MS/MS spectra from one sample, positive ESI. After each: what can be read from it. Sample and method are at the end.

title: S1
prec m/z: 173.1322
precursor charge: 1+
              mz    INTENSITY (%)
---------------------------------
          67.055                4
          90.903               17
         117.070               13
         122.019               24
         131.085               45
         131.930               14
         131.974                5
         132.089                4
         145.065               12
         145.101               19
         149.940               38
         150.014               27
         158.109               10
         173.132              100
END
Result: Ion formula C13H17+; adduct and structure open. RT = 304 s

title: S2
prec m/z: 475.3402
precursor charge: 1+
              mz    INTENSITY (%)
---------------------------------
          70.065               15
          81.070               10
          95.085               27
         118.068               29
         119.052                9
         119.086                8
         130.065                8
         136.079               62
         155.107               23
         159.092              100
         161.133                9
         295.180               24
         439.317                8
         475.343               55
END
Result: By mass alone: 161.133 C12H17+, 159.092 C10H11N2+, 155.107 C9H15O2+, 130.065 C9H8N+, 119.086 C9H11+, 95.085 C7H11+, 81.070 C6H9+, 70.065 C4H8N+. Possible markers: 159.092 (tryptophan immonium). RT = 303 s

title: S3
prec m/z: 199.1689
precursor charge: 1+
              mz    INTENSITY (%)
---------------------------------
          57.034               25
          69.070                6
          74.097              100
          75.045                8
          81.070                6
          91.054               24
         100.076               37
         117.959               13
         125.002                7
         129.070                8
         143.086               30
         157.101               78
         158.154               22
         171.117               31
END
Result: Likely formula C12H22O2 ([M+H]+, ion C12H23O2+). RT = 299 s

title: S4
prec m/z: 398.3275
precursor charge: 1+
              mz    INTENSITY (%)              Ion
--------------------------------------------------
          81.070               10          C6H9+
          93.070                8          C7H9+
          95.085               11         C7H11+
          97.101                7         C7H13+
         102.091               14       C5H12NO+
         107.085               10         C8H11+
         109.101               11         C8H13+
         121.101                7         C9H13+
         133.101                8        C10H13+
         145.101               13        C11H13+
         159.117               12        C12H15+
         213.163                8        C16H21+
         335.190               11
         398.324              100 C23H44NO4+ precursor
END
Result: Tentative composition C23H44NO4+. RT = 298 s

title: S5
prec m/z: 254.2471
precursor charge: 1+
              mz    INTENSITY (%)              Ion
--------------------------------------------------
          57.070                7          C4H9+
          59.091                4
          62.910                4
          63.088                4
          69.070                6          C5H9+
          81.070                5          C6H9+
          83.086                7         C6H11+
          86.060                6        C4H8NO+
         100.076               36       C5H10NO+
         137.161                4
         195.138                7
         209.117               10
         240.049                4
         254.247              100 C16H32NO+ precursor
END
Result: Tentative composition C16H32NO+. RT = 311 s

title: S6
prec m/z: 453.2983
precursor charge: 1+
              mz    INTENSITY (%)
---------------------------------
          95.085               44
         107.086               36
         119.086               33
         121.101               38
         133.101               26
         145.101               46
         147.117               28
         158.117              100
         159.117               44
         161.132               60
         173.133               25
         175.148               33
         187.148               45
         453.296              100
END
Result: By mass alone: 173.133 C13H17+, 161.132 C12H17+, 159.117 C12H15+, 158.117 C8H16NO2+, 147.117 C11H15+, 145.101 C11H13+, 133.101 C10H13+, 121.101 C9H13+, 119.086 C9H11+, 107.086 C8H11+, 95.085 C7H11+. RT = 293 s

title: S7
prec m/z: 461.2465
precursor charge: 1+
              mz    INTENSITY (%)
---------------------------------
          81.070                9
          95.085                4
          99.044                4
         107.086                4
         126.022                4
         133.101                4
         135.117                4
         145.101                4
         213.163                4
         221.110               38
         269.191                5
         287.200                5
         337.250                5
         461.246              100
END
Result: Tentative formulas, best first: C25H37N2O4S+ (score 0.63, explains 95%). Top candidate: [M+H]+ of C25H36N2O4S. If C25H37N2O4S+: fragments: 287.200 C19H27O2+, 269.191 C19H25O+, 221.110 C12H17N2S+, 213.163 C16H21+, 145.101 C11H13+, 135.117 C10H15+, 133.101 C10H13+, 126.022 C2H8NO3S+, 107.086 C8H11+, 99.044 C5H7O2+, 95.085 C7H11+, 81.070 C6H9+. RT = 293 s

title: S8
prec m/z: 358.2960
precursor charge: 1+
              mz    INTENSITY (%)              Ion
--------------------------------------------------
          81.070               21          C6H9+
          93.069               10          C7H9+
          95.085               21         C7H11+
          97.101                7         C7H13+
         109.101               19         C8H13+
         133.100                8        C10H13+
         135.116                9        C10H15+
         161.133               12        C12H17+
         175.148                7        C13H19+
         294.279               43      C19H36NO+
         312.288              100     C19H38NO2+
         313.215                7
         317.179               46
         335.188               85
END
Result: Tentative composition C20H40NO4+. This scan alone may not settle the call. RT = 302 s

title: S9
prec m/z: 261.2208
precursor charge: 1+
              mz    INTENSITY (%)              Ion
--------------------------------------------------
          60.045               16
          67.055               17          C5H7+
          81.070               24          C6H9+
          93.070               29          C7H9+
          95.085               33         C7H11+
         105.070               16          C8H9+
         107.086               25         C8H11+
         109.101               16         C8H13+
         121.101               37         C9H13+
         133.101               17        C10H13+
         135.117               35        C10H15+
         145.101               19        C11H13+
         243.211               38        C18H27+
         261.221              100 C18H29O+ precursor
END
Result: Tentatively the lipid FA 18:3 (C18H30O2, [M+H-H2O]+). RT = 304 s

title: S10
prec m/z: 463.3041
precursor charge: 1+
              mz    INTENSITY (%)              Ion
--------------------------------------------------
          81.070                4
          99.044               10        C5H7O2+
         109.101                6         C8H13+
         126.022                3
         145.101                8        C11H13+
         147.117               11        C11H15+
         159.116                3
         173.133                7        C13H17+
         253.195               52        C19H25+
         254.199                6
         271.205              100       C19H27O+
         272.209               11
         289.215               36      C19H29O2+
         463.308                7 C27H43O6+ precursor
END
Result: Likely formula C27H42O6 ([M+H]+, ion C27H43O6+). RT = 314 s

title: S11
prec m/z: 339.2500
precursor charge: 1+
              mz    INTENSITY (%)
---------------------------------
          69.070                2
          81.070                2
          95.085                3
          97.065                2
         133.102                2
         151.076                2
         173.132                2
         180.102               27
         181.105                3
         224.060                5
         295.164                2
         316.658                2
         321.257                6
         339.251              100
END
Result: Ion formula C18H36NaO4+; adduct and structure open. RT = 310 s

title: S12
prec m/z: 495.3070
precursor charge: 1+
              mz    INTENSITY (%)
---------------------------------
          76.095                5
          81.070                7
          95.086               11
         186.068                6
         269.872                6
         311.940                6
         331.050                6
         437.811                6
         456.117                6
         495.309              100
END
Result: Ion formula C29H44NaO5+; adduct and structure open. This ion alone may not settle the call. RT = 298 s

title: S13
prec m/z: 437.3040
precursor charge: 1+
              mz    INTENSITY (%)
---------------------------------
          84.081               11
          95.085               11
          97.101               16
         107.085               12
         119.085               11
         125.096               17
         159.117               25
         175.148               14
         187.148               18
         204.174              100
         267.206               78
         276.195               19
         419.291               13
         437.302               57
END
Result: By mass alone: 159.117 C12H15+, 125.096 C8H13O+, 119.085 C9H11+, 107.085 C8H11+, 97.101 C7H13+, 95.085 C7H11+, 84.081 C5H10N+. RT = 297 s

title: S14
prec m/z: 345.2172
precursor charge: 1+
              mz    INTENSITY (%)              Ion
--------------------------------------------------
         119.086                5         C9H11+
         121.101                4         C9H13+
         146.060               25        C9H8NO+
         147.055               23       C8H7N2O+
         180.102               17     C10H14NO2+
         206.069                6
         219.076                5    C11H11N2O3+
         248.794                4
         255.210                5        C19H27+
         284.200               26      C19H26NO+
         285.195              100     C18H25N2O+
         303.078                5
         327.199                5
         345.217               66 C20H29N2O3+ precursor
END
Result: Likely formula C20H28N2O3 ([M+H]+, ion C20H29N2O3+). This scan alone may not settle the call. RT = 307 s

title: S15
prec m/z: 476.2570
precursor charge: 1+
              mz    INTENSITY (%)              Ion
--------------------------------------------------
          70.065               19         C4H8N+
          95.085               15         C7H11+
         118.068               37       C5H12NS+
         119.053                6       C5H11OS+
         130.065               14         C9H8N+
         136.079               77      C5H14NOS+
         155.106               25       C9H15O2+
         159.091              100      C10H11N2+
         295.179               23     C19H23N2O+
         311.179               15
         313.189                6
         323.176               14    C20H23N2O2+
         329.188                5
         458.244                6
END
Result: Likely formula C25H37N3O4S ([M+H]+, ion C25H38N3O4S+). RT = 306 s

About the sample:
Organism or sample type: Mus musculus
MS platform: Q Exactive
Extract: methanol-water (1:1)
Treatment: MV
Sleep: ad libitum
Method: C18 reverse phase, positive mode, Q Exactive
Time: surgery
Strain: C57BL/6N
Material: stool
Latitude and longitude as deposited: 42.06 N, 87.67 W
Title: ONR Primary - Stool
Tags: sleep, GNPS, ONR, Stool, Metabolomics
